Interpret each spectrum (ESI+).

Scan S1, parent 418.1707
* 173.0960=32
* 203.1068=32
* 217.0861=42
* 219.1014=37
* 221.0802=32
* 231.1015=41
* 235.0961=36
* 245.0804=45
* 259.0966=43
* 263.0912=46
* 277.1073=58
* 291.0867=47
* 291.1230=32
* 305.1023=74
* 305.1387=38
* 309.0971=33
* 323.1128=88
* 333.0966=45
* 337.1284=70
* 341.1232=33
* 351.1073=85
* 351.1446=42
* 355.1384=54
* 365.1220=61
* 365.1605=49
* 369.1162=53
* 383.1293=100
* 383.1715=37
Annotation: C18H28NO10+; most likely C18H24O10 as [M+NH4]+. No structure assigned. (p = 0.95). Observed at 5.2 min.
Assigned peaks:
- 173.0960: C12H13O+
- 203.1068: C13H15O2+
- 217.0861: C13H13O3+
- 219.1014: C13H15O3+
- 259.0966: C15H15O4+
- 277.1073: C15H17O5+
- 291.0867: C15H15O6+
- 291.1230: C16H19O5+
- 305.1023: C16H17O6+
- 305.1387: C17H21O5+
- 309.0971: C15H17O7+
- 323.1128: C16H19O7+ (loss of C2H9NO3)
- 337.1284: C17H21O7+ (loss of CH7NO3)
- 341.1232: C16H21O8+ (loss of C2H7NO2)
- 351.1073: C17H19O8+ (loss of CH9NO2)

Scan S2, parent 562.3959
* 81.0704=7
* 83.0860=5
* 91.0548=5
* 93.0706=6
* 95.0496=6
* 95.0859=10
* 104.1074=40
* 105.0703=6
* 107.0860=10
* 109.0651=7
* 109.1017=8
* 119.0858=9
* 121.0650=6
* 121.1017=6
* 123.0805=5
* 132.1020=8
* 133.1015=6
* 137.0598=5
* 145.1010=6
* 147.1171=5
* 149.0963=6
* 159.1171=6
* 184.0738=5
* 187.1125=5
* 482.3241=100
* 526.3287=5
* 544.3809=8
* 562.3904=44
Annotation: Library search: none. Tentative formulas, best first: C29H56NO9+, score 0.38. Small ions: 159.1171 C12H15+, 149.0963 C10H13O+, 133.1015 C10H13+, 132.1020 C6H14NO2+, 123.0805 C8H11O+, 121.1017 C9H13+, 121.0650 C8H9O+, 119.0858 C9H11+, 109.1017 C8H13+, 109.0651 C7H9O+, 107.0860 C8H11+, 105.0703 C8H9+, 104.1074 C5H14NO+, 95.0859 C7H11+, 95.0496 C6H7O+, 93.0706 C7H9+, 81.0704 C6H9+. Often a marker: 104.1074 (choline); isomers are possible. Observed at 10.3 min.

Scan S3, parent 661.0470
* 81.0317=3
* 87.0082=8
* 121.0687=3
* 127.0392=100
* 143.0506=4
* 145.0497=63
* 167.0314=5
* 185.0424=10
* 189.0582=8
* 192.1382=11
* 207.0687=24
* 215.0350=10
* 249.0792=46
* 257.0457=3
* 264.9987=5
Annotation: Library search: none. Formula: undetermined. Small ions: 127.0392 C6H7O3+, 87.0082 C3H3O3+. Observed at 8.6 min.

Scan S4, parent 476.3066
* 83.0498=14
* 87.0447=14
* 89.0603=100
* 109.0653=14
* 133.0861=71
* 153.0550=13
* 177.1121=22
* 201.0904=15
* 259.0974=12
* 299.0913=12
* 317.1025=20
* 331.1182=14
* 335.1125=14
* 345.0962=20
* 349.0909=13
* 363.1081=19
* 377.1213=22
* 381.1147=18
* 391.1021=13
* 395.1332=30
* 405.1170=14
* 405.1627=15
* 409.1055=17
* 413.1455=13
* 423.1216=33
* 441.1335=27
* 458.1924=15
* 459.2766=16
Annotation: Likely decaethylene glycol, OCCOCCOCCOCCOCCOCCOCCOCCOCCOCCO (C20H42O11, [M+NH4]+). Observed at 4.1 min.

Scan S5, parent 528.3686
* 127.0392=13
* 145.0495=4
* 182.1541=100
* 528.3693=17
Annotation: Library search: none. Tentative formulas, best first: C32H50NO5+, score 0.85. If C32H50NO5+: assigned ions: 182.1541 C11H20NO+, 145.0495 C6H9O4+, 127.0392 C6H7O3+. Observed at 7.5 min.

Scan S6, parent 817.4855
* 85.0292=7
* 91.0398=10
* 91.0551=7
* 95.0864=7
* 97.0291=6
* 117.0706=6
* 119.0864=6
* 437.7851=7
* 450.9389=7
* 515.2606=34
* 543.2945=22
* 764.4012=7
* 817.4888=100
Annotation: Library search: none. Formula: undetermined. Small ions: 119.0864 C9H11+, 117.0706 C9H9+, 97.0291 C5H5O2+, 85.0292 C4H5O2+. Observed at 11.6 min.

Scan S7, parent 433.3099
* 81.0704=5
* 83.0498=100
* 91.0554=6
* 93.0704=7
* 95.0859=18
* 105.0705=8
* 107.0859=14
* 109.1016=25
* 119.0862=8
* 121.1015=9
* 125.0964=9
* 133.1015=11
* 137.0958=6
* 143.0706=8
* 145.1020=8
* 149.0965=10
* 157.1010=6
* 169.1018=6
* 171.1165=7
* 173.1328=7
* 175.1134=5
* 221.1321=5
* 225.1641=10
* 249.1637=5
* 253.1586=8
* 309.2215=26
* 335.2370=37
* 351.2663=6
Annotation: Tentative composition C30H41O2+. (p = 0.60). Observed at 11.0 min.
Assigned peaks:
- 81.0704: C6H9+
- 83.0498: C5H7O+
- 91.0554: C7H7+
- 93.0704: C7H9+
- 95.0859: C7H11+
- 105.0705: C8H9+
- 107.0859: C8H11+
- 109.1016: C8H13+
- 119.0862: C9H11+
- 121.1015: C9H13+
- 125.0964: C8H13O+
- 133.1015: C10H13+
- 137.0958: C9H13O+
- 145.1020: C11H13+
- 149.0965: C10H13O+
- 157.1010: C12H13+
- 169.1018: C13H13+
- 171.1165: C13H15+
- 173.1328: C13H17+
- 225.1641: C17H21+
- 249.1637: C19H21+
- 253.1586: C18H21O+
- 309.2215: C22H29O+
- 335.2370: C24H31O+ (loss of C6H10O)

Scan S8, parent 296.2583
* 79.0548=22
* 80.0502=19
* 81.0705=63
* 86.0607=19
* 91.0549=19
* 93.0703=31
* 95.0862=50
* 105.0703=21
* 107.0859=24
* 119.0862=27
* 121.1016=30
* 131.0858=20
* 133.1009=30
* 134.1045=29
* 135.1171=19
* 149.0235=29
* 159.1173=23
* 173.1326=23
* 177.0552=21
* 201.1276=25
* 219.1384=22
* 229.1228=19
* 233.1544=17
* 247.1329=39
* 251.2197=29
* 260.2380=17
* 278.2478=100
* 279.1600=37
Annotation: A weak lead: SPB 18:3;O2, C18H33NO2, [M+H]+. (p = 0.56). Observed at 9.5 min.
Assigned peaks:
- 79.0548: C6H7+
- 80.0502: C5H6N+
- 81.0705: C6H9+
- 86.0607: C4H8NO+
- 91.0549: C7H7+
- 93.0703: C7H9+
- 95.0862: C7H11+
- 105.0703: C8H9+
- 107.0859: C8H11+
- 119.0862: C9H11+
- 121.1016: C9H13+
- 131.0858: C10H11+
- 133.1009: C10H13+
- 135.1171: C10H15+
- 159.1173: C12H15+
- 260.2380: C18H30N+ (loss of 2 H2O)
- 278.2478: C18H32NO+ (loss of H2O)

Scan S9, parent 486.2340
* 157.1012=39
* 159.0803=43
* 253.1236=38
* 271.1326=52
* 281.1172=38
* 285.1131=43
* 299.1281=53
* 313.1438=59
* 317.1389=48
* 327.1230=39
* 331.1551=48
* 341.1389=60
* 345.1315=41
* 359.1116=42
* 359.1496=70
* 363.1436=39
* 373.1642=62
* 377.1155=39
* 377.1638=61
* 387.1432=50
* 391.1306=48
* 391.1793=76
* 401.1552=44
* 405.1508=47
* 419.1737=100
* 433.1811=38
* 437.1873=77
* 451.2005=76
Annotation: C23H36NO10+; most likely C23H32O10 as [M+NH4]+. No structure assigned. Observed at 7.6 min.

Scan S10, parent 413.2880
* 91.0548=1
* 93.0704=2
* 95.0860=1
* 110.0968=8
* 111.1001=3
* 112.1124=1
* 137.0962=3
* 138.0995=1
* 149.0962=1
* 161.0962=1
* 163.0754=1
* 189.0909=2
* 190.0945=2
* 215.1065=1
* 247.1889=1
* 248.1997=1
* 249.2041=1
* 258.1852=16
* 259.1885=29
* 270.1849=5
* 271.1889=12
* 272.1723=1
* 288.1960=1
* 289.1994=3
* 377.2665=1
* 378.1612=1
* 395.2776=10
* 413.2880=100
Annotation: Tentative composition C26H38NO3+. The selected precursor is its M+1 isotope peak. Observed at 6.7 min.

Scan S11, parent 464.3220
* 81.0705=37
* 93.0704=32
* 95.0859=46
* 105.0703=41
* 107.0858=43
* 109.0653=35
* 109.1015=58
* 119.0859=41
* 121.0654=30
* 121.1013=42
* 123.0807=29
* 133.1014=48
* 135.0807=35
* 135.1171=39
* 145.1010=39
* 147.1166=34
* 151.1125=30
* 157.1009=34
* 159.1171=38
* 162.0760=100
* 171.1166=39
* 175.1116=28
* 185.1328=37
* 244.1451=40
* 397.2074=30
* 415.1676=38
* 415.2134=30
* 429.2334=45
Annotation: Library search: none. Tentative formulas, best first: C23H46NO8+, score 0.40. Small ions: 159.1171 C12H15+, 151.1125 C10H15O+, 135.1171 C10H15+, 135.0807 C9H11O+, 133.1014 C10H13+, 123.0807 C8H11O+, 121.1013 C9H13+, 121.0654 C8H9O+, 119.0859 C9H11+, 109.1015 C8H13+, 109.0653 C7H9O+, 107.0858 C8H11+, 105.0703 C8H9+, 95.0859 C7H11+, 93.0704 C7H9+, 81.0705 C6H9+. Observed at 9.5 min.

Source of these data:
Source given for the study: environmental samples
MS platform: Q Exactive
Extract: solid-phase extraction, PPL cartridge
Material: seawater dissolved organic matter
Setting: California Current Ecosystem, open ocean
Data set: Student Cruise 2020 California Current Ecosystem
